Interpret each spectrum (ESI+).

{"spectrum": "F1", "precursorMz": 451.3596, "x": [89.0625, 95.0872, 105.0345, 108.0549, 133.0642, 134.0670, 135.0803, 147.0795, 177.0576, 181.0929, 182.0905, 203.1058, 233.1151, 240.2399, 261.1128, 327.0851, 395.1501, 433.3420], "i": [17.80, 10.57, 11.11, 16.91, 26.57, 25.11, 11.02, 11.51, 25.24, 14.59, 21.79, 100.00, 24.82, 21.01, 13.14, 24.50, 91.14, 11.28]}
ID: Tentative composition C24H51O7+. This ion alone may not settle the call. tR 474 s.

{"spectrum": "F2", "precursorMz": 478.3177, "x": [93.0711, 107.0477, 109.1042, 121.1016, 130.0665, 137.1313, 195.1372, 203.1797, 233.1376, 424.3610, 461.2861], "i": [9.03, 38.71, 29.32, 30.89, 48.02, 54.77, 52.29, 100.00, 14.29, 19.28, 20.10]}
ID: Candidate ion formulas, none certain: C27H44NO6+ 0.50. Under C27H44NO6+: assigned ions: 461.2861 C27H41O6+, 233.1376 C11H21O5+, 203.1797 C15H23+, 195.1372 C12H19O2+, 137.1313 C10H17+, 130.0665 C9H8N+, 121.1016 C9H13+, 107.0477 C7H7O+, 93.0711 C7H9+. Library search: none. tR 470 s.

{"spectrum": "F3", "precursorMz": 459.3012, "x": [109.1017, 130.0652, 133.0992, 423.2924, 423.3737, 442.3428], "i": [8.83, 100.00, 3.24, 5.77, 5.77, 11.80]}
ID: By mass alone: 130.0652 C9H8N+, 109.1017 C8H13+. No confident formula. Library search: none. tR 470 s.

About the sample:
Source given for the study: unidentified soil organisms
Acquired on: TripleTOF 5600
Sample: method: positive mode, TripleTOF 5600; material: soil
Data set: Nitrogen deposition soil samples
